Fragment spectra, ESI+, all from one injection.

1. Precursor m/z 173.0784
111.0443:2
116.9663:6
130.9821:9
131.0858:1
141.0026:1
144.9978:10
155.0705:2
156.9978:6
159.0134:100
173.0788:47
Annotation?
Ion formula probably C6H14NaO4+. This ion alone may not settle the call. Much of the strong signal is not assigned to this ion. Elutes at 22.2 min.

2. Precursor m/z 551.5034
57.0702:100 = C4H9+
67.0544:20 = C5H7+
69.0701:21 = C5H9+
71.0857:88 = C5H11+
81.0700:45 = C6H9+
83.0857:42 = C6H11+
85.1014:63 = C6H13+
95.0857:72 = C7H11+
97.1014:24 = C7H13+
109.1014:41 = C8H13+
What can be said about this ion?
Ion formula probably C35H67O4+. Elutes at 22.3 min.

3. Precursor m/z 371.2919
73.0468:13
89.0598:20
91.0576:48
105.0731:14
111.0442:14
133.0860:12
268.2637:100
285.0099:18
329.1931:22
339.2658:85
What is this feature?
Precursor loses CH4O to 339.2658. Fragments with one fitting formula: 89.0598 C4H9O2+. Commonly read as 89.0598 (polyethylene glycol unit), though other structures fit. No confident formula. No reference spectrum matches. Elutes at 22.3 min.

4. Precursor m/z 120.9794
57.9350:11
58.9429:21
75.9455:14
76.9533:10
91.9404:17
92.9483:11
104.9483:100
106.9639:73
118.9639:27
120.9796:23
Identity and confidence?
Likely inorganic or metal-containing ion. Estimated probability 0.80. Elutes at 22.3 min.

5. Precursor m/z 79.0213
61.0108:23 = C2H5S+ (H2O lost)
62.0187:6
62.9901:2
63.9979:66
79.0212:100 = C2H7OS+ precursor
Which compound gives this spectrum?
Dimethyl sulfoxide, C[S+](C)[O-]; C2H6OS, [M+H]+. No standard was run. Estimated probability 0.90. Elutes at 22.3 min.
Ranked candidates for C2H6OS [M+H]+: 90% Dimethyl sulfoxide, C[S+](C)[O-]; 10% other

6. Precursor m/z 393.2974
62.9820:1
210.9416:1
281.1725:12 = C14H26NaO4+ (C8H16 lost)
393.2977:100 = C22H42NaO4+ precursor
Which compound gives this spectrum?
Tentatively Di(2-ethylhexyl) adipate, CCCCC(CC)COC(=O)CCCCC(=O)OCC(CC)CCCC or a related isomer (C22H42O4, [M+Na]+). Estimated probability 0.53. Elutes at 22.3 min.
Ranked candidates for C22H42O4 [M+Na]+: 48% Di(2-ethylhexyl) adipate, CCCCC(CC)COC(=O)CCCCC(=O)OCC(CC)CCCC; 17% Dioctyl adipate, CCCCCCCCOC(=O)CCCCC(=O)OCCCCCCCC; 3% 1-O-nonyl 5-O-octan-2-yl pentanedioate, CCCCCCCCCOC(=O)CCCC(=O)OC(C)CCCCCC; 3% 1-O-butyl 10-O-octan-2-yl decanedioate, CCCCCCC(C)OC(=O)CCCCCCCCC(=O)OCCCC; 3% dioctan-2-yl hexanedioate, CCCCCCC(C)OC(=O)CCCCC(=O)OC(C)CCCCCC; 26% other

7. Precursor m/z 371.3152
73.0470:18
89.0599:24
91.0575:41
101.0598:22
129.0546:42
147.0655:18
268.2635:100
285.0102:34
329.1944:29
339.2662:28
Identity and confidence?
C22H43O4+; most likely C22H42O4 as [M+H]+. No structure assigned. Elutes at 22.4 min.

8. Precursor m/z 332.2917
59.0272:1
94.0653:43 = C6H8N+
119.0855:1
158.8440:1
263.9353:1
278.8507:1
332.2946:100 = C20H39NNaO+ precursor
What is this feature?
Tentatively the lipid FA 20:1 amide (C20H39NO, [M+Na]+). This ion alone may not settle the call. Estimated probability 0.57. Elutes at 22.4 min.

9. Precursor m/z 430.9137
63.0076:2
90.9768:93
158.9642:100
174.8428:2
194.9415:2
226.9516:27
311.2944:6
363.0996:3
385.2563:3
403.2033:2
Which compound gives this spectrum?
Reads as salt cluster ion (C6H6O12Na7+). Estimated probability 0.84. Elutes at 22.4 min.

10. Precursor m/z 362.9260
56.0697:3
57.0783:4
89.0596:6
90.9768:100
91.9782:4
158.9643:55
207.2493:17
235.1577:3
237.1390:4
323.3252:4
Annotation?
Reads as salt cluster ion (C5H5O10Na6+). Estimated probability 0.94. Elutes at 22.4 min.

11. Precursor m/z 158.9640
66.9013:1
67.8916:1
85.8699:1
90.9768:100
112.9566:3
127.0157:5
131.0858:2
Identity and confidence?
Likely inorganic or metal-containing ion. Estimated probability 0.80. Elutes at 22.4 min.

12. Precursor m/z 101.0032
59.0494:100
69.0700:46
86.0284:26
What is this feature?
Composition C2H6NaOS+; not identified further. This ion alone may not settle the call. Elutes at 22.4 min.

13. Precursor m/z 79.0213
61.0109:21 = C2H5S+ (H2O lost)
62.0187:5
62.9901:2
63.9979:62
79.0213:100 = C2H7OS+ precursor
Annotation?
Dimethyl sulfoxide, C[S+](C)[O-]; C2H6OS, [M+H]+. No standard was run. Estimated probability 0.90. Elutes at 22.5 min.
Ranked candidates for C2H6OS [M+H]+: 90% Dimethyl sulfoxide, C[S+](C)[O-]; 10% other

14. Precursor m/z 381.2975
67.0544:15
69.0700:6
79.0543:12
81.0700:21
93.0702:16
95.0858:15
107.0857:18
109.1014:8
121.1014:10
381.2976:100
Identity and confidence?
Fragments with one fitting formula: 121.1014 C9H13+, 109.1014 C8H13+, 107.0857 C8H11+, 95.0858 C7H11+, 93.0702 C7H9+, 81.0700 C6H9+, 79.0543 C6H7+, 69.0700 C5H9+, 67.0544 C5H7+. No confident formula. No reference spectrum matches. Elutes at 22.5 min.

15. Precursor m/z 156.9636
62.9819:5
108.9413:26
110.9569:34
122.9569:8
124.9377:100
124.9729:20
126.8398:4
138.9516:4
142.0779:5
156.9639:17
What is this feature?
Likely inorganic or metal-containing ion. Estimated probability 0.80. Elutes at 22.6 min.

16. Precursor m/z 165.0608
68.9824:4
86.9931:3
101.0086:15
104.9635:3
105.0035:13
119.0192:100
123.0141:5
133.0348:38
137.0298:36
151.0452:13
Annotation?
Reads as magnesium adduct ion (MgC4H13O5+). Estimated probability 0.94. Elutes at 22.6 min.

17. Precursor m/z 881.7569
71.0857:23 = C5H11+
81.0700:34 = C6H9+
83.0857:32 = C6H11+
95.0857:47 = C7H11+
97.1014:24 = C7H13+
109.1013:27 = C8H13+
577.5199:100
599.5016:69
603.5356:30
881.7579:97 = C55H102NaO6+ precursor
What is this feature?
C55H102NaO6+; most likely C55H102O6 as [M+Na]+. No structure assigned. Estimated probability 0.92. Elutes at 22.7 min.

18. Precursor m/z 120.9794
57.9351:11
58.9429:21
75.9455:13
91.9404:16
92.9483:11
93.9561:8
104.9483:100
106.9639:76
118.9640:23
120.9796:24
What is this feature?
Likely inorganic or metal-containing ion. Estimated probability 0.80. Elutes at 22.7 min.

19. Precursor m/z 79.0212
61.0108:22 = C2H5S+ (H2O lost)
62.0186:5
62.9901:2
63.9979:64
79.0212:100 = C2H7OS+ precursor
What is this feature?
Dimethyl sulfoxide, C[S+](C)[O-]; C2H6OS, [M+H]+. No standard was run. Estimated probability 0.90. Elutes at 22.7 min.
Ranked candidates for C2H6OS [M+H]+: 90% Dimethyl sulfoxide, C[S+](C)[O-]; 10% other

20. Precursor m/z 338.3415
57.0702:8 = C4H9+
69.0700:9 = C5H9+
81.0700:6 = C6H9+
83.0857:15 = C6H11+
95.0857:7 = C7H11+
97.1013:12 = C7H13+
111.1170:7 = C8H15+
135.1170:7 = C10H15+
256.2636:100 = C16H34NO+ (C6H10 lost)
338.3418:91 = C22H44NO+ precursor
What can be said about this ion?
C22H44NO+; most likely C22H43NO as [M+H]+. No structure assigned. Estimated probability 0.77. Elutes at 22.7 min.

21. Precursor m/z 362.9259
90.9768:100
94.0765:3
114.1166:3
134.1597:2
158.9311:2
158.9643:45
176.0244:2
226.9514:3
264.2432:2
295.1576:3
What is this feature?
Reads as salt cluster ion (C5H5O10Na6+). Estimated probability 0.94. Elutes at 22.7 min.

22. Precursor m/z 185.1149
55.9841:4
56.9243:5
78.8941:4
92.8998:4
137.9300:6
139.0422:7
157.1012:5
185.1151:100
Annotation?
Ion formula probably C8H18NaO3+. This scan alone may not settle the call. Elutes at 22.7 min.

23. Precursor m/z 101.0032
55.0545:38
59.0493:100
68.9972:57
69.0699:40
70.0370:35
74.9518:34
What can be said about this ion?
Composition C2H6NaOS+; not identified further. This ion alone may not settle the call. Elutes at 22.8 min.

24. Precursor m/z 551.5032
57.0702:100 = C4H9+
69.0701:22 = C5H9+
71.0857:88 = C5H11+
81.0700:44 = C6H9+
83.0857:41 = C6H11+
85.1013:63 = C6H13+
95.0857:67 = C7H11+
97.1014:24 = C7H13+
109.1014:40 = C8H13+
123.1171:20 = C9H15+
Best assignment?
Ion formula probably C35H67O4+. Elutes at 22.8 min.

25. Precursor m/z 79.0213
61.0108:22 = C2H5S+ (H2O lost)
62.0187:5
62.9901:2
63.9979:65
79.0212:100 = C2H7OS+ precursor
What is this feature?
Dimethyl sulfoxide, C[S+](C)[O-]; C2H6OS, [M+H]+. No standard was run. Estimated probability 0.90. Elutes at 22.9 min.
Ranked candidates for C2H6OS [M+H]+: 90% Dimethyl sulfoxide, C[S+](C)[O-]; 10% other

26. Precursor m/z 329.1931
62.9819:1
88.9091:1
89.9926:1
129.0183:1 = C5H5O4+
208.7560:1
257.1359:1 = C11H22NaO5+ (C4H8O lost)
271.1514:1 = C12H24NaO5+ (C3H6O lost)
287.1465:2 = C12H24NaO6+ (C3H6 lost)
329.1933:100 = C15H30NaO6+ precursor
Identity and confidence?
Ion formula probably C15H30NaO6+. Estimated probability 0.51. Elutes at 22.9 min.

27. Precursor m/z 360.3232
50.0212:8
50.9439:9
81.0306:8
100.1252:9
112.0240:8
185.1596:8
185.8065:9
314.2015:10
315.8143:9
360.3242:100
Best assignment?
Composition C22H43NNaO+; not identified further. This ion alone may not settle the call. Elutes at 22.9 min.

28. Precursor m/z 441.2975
59.0492:2 = C3H7O+
71.0855:4 = C5H11+
88.0899:2
89.0596:3
171.0048:4
189.0157:4 = C8H6NaO4+
247.1606:2
291.0526:2
315.1568:26 = C17H24NaO4+ (C9H18 lost)
441.2961:100 = C26H42NaO4+ precursor
What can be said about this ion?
Tentatively Diisononyl phthalate, CC(C)CCCCCCOC(=O)c1ccccc1C(=O)OCCCCCCC(C)C or a related isomer (C26H42O4, [M+Na]+). Estimated probability 0.61. Elutes at 22.9 min.
Ranked candidates for C26H42O4 [M+Na]+: 61% Diisononyl phthalate, CC(C)CCCCCCOC(=O)c1ccccc1C(=O)OCCCCCCC(C)C; 9% Bis(3,5,5-trimethylhexyl) phthalate, CC(CCOC(=O)c1ccccc1C(=O)OCCC(C)CC(C)(C)C)CC(C)(C)C; 5% Dinonyl phthalate, CCCCCCCCCOC(=O)c1ccccc1C(=O)OCCCCCCCCC; 4% Di(2,6-dimethyl-4-heptyl) phthalate, CC(C)CC(CC(C)C)OC(=O)c1ccccc1C(=O)OC(CC(C)C)CC(C)C; 21% other

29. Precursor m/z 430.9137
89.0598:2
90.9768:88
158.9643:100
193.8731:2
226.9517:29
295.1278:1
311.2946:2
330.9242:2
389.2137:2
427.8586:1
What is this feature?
Reads as salt cluster ion (C6H6O12Na7+). Estimated probability 0.84. Elutes at 22.9 min.

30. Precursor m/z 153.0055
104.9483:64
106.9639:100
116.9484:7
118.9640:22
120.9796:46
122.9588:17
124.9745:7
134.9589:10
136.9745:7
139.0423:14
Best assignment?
Likely inorganic or metal-containing ion. Estimated probability 0.80. Elutes at 23.0 min.

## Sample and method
Instrument: Q Exactive HF
Study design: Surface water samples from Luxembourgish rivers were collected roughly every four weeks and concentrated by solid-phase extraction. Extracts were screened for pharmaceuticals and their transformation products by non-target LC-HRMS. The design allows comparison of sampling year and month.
Material: river surface water
Setting: river, Luxembourg monitoring
Extract: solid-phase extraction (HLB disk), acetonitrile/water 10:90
Method: LC-HRMS Q Exactive HF, positive mode
Project: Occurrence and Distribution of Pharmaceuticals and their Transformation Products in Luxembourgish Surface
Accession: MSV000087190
